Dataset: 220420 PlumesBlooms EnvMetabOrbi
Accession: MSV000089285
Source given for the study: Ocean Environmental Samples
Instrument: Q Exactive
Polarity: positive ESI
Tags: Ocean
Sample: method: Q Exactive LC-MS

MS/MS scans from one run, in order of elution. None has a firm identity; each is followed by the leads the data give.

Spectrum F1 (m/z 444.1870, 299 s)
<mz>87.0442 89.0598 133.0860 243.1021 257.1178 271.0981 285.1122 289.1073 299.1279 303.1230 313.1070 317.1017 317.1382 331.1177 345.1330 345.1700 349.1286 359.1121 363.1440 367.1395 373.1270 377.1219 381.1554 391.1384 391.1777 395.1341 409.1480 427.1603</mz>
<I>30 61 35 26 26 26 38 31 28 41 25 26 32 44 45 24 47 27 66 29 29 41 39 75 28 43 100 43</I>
<label>"C4H7O2+" "C4H9O2+" "C6H13O3+" "C15H15O3+" "" "" "C17H17O4+" "" "C18H19O4+" "C17H19O5+" "C18H17O5+" "C17H17O6+" "C18H21O5+" "C18H19O6+" "C19H21O6+ (CH9NO4 lost)" "" "C18H21O7+ (C2H9NO3 lost)" "C19H19O7+ (CH11NO3 lost)" "C19H23O7+ (CH7NO3 lost)" "C18H23O8+ (C2H7NO2 lost)" "" "" "C19H25O8+ (CH5NO2 lost)" "C20H23O8+ (2 H2O + NH3 lost)" "" "C19H23O9+ (CH7NO lost)" "" "C20H27O10+ (NH3 lost)"</label>
Call: Ion C20H30NO10+, likely [M+NH4]+ of C20H26O10; structure open.

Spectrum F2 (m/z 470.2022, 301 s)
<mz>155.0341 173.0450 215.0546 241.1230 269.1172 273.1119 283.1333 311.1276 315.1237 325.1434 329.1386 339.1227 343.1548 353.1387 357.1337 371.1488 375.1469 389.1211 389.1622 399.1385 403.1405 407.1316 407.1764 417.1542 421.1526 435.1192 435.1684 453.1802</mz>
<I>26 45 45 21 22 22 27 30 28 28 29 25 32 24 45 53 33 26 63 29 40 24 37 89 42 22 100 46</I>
<label>"C7H7O4+" "C7H9O5+" "C9H11O6+" "C16H17O2+" "" "C16H17O4+" "" "C19H19O4+" "" "C20H21O4+" "C19H21O5+" "C20H19O5+" "C20H23O5+" "C21H21O5+" "C20H21O6+" "C21H23O6+ (CH9NO4 lost)" "" "" "" "" "" "" "" "C22H25O8+ (2 H2O + NH3 lost)" "" "" "" ""</label>
Call: Ion C22H32NO10+, likely [M+NH4]+ of C22H28O10; structure open.

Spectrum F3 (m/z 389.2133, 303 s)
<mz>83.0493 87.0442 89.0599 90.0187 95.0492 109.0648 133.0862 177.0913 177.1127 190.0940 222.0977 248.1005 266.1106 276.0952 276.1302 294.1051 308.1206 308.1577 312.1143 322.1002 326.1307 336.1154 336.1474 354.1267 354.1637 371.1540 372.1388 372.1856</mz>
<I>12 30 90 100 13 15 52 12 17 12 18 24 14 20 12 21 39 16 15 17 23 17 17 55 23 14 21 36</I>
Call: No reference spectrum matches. No confident formula. By mass alone: 133.0862 C6H13O3+, 109.0648 C7H9O+, 95.0492 C6H7O+, 89.0599 C4H9O2+, 87.0442 C4H7O2+, 83.0493 C5H7O+.

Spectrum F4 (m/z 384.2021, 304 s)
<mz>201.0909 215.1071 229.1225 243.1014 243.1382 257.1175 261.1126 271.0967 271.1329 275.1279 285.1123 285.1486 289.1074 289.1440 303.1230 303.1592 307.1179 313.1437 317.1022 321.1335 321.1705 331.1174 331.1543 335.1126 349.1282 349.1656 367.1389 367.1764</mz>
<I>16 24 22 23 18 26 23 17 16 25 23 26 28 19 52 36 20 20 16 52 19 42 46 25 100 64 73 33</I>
<label>"C13H13O2+" "" "" "" "C16H19O2+" "C16H17O3+" "" "C16H15O4+" "C17H19O3+" "C16H19O4+" "C17H17O4+ (C2H13NO3 lost)" "C18H21O3+ (CH9NO4 lost)" "C16H17O5+ (C3H13NO2 lost)" "C17H21O4+ (C2H9NO3 lost)" "C17H19O5+ (C2H11NO2 lost)" "C18H23O4+ (CH7NO3 lost)" "C16H19O6+ (C3H11NO lost)" "C19H21O4+ (H9NO3 lost)" "" "C17H21O6+ (C2H9NO lost)" "C18H25O5+ (CH5NO2 lost)" "" "C19H23O5+ (2 H2O + NH3 lost)" "" "" "C19H25O6+ (H2O + NH3 lost)" "" "C19H27O7+ (NH3 lost)"</label>
Call: Ion C19H30NO7+, likely [M+NH4]+ of C19H26O7; structure open.

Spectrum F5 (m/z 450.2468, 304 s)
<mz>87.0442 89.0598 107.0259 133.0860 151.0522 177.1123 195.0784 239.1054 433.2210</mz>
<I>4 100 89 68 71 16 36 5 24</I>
<label>"C4H7O2+" "C4H9O2+ (*CCOCCO)" "C4H8ClO+ (*CCOCCCl)" "C6H13O3+ (*CCOCCOCCO)" "C6H12ClO2+ (*CCOCCOCCCl)" "C8H17O4+ (*CCOCCOCCOCCO)" "C8H16ClO3+ (*CCOCCOCCOCCCl)" "C10H20ClO4+ (*CCOCCOCCOCCOCCCl)" "C18H38ClO9+ (NH3 lost)"</label>
Call: [M+NH4]+ of C18H37ClO9, probably OCCOCCOCCOCCOCCOCCOCCOCCOCCCl. Class: Organooxygen compounds.
Possible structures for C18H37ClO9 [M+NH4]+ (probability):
- OCCOCCOCCOCCOCCOCCOCCOCCOCCCl, p=77%
- other, p=23%

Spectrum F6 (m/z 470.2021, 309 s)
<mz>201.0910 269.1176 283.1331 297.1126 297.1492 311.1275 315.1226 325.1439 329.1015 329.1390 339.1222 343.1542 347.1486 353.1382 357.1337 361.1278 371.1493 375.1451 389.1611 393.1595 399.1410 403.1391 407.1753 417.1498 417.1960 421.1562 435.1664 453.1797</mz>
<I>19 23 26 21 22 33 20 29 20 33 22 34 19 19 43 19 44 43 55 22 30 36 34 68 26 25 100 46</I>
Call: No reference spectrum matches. No confident formula. Precursor loses H2O + NH3 to 435.1664.

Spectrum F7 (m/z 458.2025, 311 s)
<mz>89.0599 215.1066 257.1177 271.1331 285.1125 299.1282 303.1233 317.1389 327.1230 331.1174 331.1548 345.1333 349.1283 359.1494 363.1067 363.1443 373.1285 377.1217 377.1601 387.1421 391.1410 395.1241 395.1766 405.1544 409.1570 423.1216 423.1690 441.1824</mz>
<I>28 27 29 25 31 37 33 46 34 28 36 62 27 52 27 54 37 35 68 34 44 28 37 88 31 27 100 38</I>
<label>"C4H9O2+" "C14H15O2+" "" "" "" "C18H19O4+" "" "C18H21O5+" "C19H19O5+" "C18H19O6+" "C19H23O5+" "C19H21O6+" "C18H21O7+" "C20H23O6+ (CH9NO4 lost)" "C18H19O8+ (C3H13NO2 lost)" "C19H23O7+ (C2H9NO3 lost)" "C20H21O7+ (CH11NO3 lost)" "" "C20H25O7+ (CH7NO3 lost)" "" "" "" "" "C21H25O8+ (2 H2O + NH3 lost)" "" "" "" ""</label>
Call: Ion C21H32NO10+, likely [M+NH4]+ of C21H28O10; structure open.

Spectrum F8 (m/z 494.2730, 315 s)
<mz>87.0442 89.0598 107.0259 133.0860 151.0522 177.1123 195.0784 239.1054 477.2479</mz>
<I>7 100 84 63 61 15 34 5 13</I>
<label>"C4H7O2+" "C4H9O2+" "C4H8ClO+" "C6H13O3+" "C6H12ClO2+" "C8H17O4+" "C8H16ClO3+" "C10H20ClO4+" "C20H42ClO10+ (NH3 lost)"</label>
Call: Tentatively OCCOCCOCCOCCOCCOCCOCCOCCOCCOCCCl (C20H41ClO10, [M+NH4]+). Class: Organooxygen compounds.
Possible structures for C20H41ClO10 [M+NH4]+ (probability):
- OCCOCCOCCOCCOCCOCCOCCOCCOCCOCCCl, p=67%
- other, p=33%

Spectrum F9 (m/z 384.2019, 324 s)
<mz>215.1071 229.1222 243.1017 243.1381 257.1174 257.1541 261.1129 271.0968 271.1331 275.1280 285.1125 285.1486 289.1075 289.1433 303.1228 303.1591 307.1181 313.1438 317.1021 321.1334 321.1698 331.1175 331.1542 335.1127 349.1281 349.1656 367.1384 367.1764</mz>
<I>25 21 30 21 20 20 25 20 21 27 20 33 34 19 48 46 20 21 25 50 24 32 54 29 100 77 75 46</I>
<label>"" "" "" "C16H19O2+" "C16H17O3+" "C17H21O2+" "" "C16H15O4+" "C17H19O3+" "C16H19O4+" "C17H17O4+ (C2H13NO3 lost)" "C18H21O3+ (CH9NO4 lost)" "C16H17O5+ (C3H13NO2 lost)" "C17H21O4+ (C2H9NO3 lost)" "C17H19O5+ (C2H11NO2 lost)" "C18H23O4+ (CH7NO3 lost)" "C16H19O6+ (C3H11NO lost)" "C19H21O4+ (H9NO3 lost)" "" "C17H21O6+ (C2H9NO lost)" "C18H25O5+ (CH5NO2 lost)" "" "C19H23O5+ (2 H2O + NH3 lost)" "" "" "C19H25O6+ (H2O + NH3 lost)" "" "C19H27O7+ (NH3 lost)"</label>
Call: Ion C19H30NO7+, likely [M+NH4]+ of C19H26O7; structure open.

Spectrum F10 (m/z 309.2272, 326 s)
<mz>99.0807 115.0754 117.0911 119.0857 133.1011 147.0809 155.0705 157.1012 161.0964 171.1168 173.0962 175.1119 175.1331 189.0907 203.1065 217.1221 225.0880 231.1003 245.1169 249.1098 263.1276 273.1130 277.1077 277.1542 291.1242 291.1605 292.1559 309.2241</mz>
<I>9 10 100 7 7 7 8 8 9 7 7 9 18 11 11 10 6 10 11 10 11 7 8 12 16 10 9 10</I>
<label>"C6H11O+" "C6H11O2+" "C6H13O2+" "C9H11+" "C10H13+" "C10H11O+" "C8H11O3+" "C12H13+" "C11H13O+" "" "" "" "C9H19O3+" "" "" "" "" "" "" "" "" "" "" "" "" "" "" "C15H33O6+ (precursor)"</label>
Call: Ion C15H33O6+, likely [M+H]+ of C15H32O6; structure open.
Possible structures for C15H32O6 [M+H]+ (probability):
- PPG (5), CC(O)COC(C)COC(C)COC(C)COC(C)CO, p=21%
- CC(O)COC(C)COCC(C)OCC(C)OCC(C)O, p=6%
- CC(O)COCC(C)OC(C)COCC(C)OC(C)CO, p=4%
- other, p=69%

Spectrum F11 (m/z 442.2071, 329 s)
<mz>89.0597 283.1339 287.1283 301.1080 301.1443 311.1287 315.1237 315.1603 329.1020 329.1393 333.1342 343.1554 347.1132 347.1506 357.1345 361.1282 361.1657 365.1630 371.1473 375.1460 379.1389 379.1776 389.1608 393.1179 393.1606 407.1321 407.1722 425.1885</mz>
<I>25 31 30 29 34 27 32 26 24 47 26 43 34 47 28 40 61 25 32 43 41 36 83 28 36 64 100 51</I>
<label>"C4H9O2+" "C18H19O3+" "" "" "C18H21O4+" "C19H19O4+" "C18H19O5+" "C19H23O4+" "C18H17O6+" "C19H21O5+" "C18H21O6+" "C20H23O5+ (CH9NO4 lost)" "C18H19O7+ (C3H13NO2 lost)" "" "C20H21O6+ (CH11NO3 lost)" "C19H21O7+ (C2H11NO2 lost)" "C20H25O6+ (CH7NO3 lost)" "" "" "" "C19H23O8+ (C2H9NO lost)" "" "C21H25O7+ (2 H2O + NH3 lost)" "" "" "" "" ""</label>
Call: Ion C21H32NO9+, likely [M+NH4]+ of C21H28O9; structure open.

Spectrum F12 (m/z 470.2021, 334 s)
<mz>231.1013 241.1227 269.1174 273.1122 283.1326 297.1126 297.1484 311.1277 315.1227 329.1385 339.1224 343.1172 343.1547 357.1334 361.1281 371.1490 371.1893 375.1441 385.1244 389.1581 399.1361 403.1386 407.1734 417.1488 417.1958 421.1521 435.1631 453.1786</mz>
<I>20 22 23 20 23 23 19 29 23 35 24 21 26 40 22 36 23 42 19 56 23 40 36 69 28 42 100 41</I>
<label>"C14H15O3+" "C16H17O2+" "" "C16H17O4+" "" "" "C19H21O3+" "C19H19O4+" "" "C19H21O5+" "C20H19O5+" "C19H19O6+" "C20H23O5+" "C20H21O6+" "C19H21O7+" "C21H23O6+ (CH9NO4 lost)" "" "C20H23O7+ (C2H9NO3 lost)" "" "" "" "C21H23O8+ (CH9NO2 lost)" "" "" "" "" "" ""</label>
Call: Ion C22H32NO10+, likely [M+NH4]+ of C22H28O10; structure open.

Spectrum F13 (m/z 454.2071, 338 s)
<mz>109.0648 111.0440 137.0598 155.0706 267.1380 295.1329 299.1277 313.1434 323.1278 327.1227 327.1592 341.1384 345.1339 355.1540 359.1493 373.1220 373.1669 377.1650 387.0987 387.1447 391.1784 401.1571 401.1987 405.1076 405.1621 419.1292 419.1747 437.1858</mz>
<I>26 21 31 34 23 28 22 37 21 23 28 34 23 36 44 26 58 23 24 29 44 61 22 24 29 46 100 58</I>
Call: The ion is C22H32NO9+. A better scan would help confirm this.

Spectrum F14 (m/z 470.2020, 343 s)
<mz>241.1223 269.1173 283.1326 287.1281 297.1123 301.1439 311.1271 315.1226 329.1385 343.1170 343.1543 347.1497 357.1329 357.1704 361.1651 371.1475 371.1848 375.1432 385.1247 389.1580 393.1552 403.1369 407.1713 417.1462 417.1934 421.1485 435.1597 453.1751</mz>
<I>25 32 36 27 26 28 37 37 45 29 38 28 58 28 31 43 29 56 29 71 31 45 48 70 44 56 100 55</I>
<label>"C16H17O2+" "" "" "C17H19O4+" "" "C18H21O4+" "C19H19O4+" "" "C19H21O5+" "C19H19O6+" "C20H23O5+" "C19H23O6+" "C20H21O6+" "C21H25O5+" "C20H25O6+" "" "" "C20H23O7+ (C2H9NO3 lost)" "" "" "C20H25O8+ (C2H7NO2 lost)" "" "C21H27O8+ (CH5NO2 lost)" "" "" "C21H25O9+ (CH7NO lost)" "" "C22H29O10+ (NH3 lost)"</label>
Call: The ion is C22H32NO10+.

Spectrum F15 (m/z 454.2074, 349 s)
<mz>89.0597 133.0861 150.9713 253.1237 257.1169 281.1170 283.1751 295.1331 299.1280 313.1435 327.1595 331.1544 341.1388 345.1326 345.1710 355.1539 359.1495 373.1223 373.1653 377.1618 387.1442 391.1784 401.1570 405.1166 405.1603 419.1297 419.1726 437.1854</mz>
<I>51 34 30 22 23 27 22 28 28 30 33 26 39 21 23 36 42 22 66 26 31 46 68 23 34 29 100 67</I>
<label>"C4H9O2+" "C6H13O3+" "" "" "C16H17O3+" "" "C12H27O7+" "C19H19O3+" "" "C19H21O4+" "C20H23O4+" "C19H23O5+" "C20H21O5+" "C19H21O6+" "C20H25O5+" "C21H23O5+ (CH9NO4 lost)" "C20H23O6+ (C2H9NO3 lost)" "" "C21H25O6+ (CH7NO3 lost)" "" "C21H23O7+ (CH9NO2 lost)" "" "" "" "" "" "" ""</label>
Call: Ion C22H32NO9+, likely [M+NH4]+ of C22H28O9; structure open. A better scan would help confirm this.

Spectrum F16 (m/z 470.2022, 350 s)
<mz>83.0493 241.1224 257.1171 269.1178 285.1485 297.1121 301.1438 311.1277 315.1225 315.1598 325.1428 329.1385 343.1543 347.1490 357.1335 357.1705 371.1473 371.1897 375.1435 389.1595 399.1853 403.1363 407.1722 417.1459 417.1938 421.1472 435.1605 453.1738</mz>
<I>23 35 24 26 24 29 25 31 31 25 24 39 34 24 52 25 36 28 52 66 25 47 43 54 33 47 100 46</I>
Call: The ion is C22H32NO10+.

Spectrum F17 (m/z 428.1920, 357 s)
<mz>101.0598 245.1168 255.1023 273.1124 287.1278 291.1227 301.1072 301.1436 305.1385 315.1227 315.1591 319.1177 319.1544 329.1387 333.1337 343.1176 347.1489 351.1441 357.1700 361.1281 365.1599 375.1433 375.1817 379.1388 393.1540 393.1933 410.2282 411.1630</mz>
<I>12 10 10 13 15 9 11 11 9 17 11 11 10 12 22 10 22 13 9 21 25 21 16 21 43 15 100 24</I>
<label>"C5H9O2+" "C15H17O3+" "" "" "C17H19O4+" "C16H19O5+" "C17H17O5+" "C18H21O4+" "C17H21O5+" "C18H19O5+" "C19H23O4+" "C17H19O6+" "C18H23O5+" "C19H21O5+ (CH9NO4 lost)" "C18H21O6+ (C2H9NO3 lost)" "C19H19O6+ (CH11NO3 lost)" "C19H23O6+ (CH7NO3 lost)" "C18H23O7+ (C2H7NO2 lost)" "" "C19H21O7+ (CH9NO2 lost)" "C19H25O7+ (CH5NO2 lost)" "C20H23O7+ (2 H2O + NH3 lost)" "" "C19H23O8+ (CH7NO lost)" "C20H25O8+ (H2O + NH3 lost)" "" "" ""</label>
Call: Ion C20H30NO9+, likely [M+NH4]+ of C20H26O9; structure open.

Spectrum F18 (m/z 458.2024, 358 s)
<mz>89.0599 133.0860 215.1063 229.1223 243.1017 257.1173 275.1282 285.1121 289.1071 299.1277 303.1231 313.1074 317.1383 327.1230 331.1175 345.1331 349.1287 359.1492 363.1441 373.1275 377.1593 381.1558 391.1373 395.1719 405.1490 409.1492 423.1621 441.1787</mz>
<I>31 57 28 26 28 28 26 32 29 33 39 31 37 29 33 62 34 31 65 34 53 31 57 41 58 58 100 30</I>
<label>"C4H9O2+" "C6H13O3+" "C14H15O2+" "C15H17O2+" "C15H15O3+" "" "C16H19O4+" "" "" "C18H19O4+" "" "C18H17O5+" "C18H21O5+" "C19H19O5+" "C18H19O6+" "C19H21O6+" "C18H21O7+" "C20H23O6+ (CH9NO4 lost)" "C19H23O7+ (C2H9NO3 lost)" "C20H21O7+ (CH11NO3 lost)" "C20H25O7+ (CH7NO3 lost)" "C19H25O8+ (C2H7NO2 lost)" "" "" "" "C20H25O9+ (CH7NO lost)" "" ""</label>
Call: Ion C21H32NO10+, likely [M+NH4]+ of C21H28O10; structure open.

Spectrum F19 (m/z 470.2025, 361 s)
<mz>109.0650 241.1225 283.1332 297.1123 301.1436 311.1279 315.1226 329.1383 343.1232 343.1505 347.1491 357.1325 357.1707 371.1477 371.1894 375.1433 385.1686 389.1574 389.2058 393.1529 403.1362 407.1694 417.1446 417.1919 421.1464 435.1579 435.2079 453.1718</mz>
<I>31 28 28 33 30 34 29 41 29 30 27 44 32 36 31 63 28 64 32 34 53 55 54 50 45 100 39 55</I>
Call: Ion C22H32NO10+, likely [M+NH4]+ of C22H28O10; structure open.
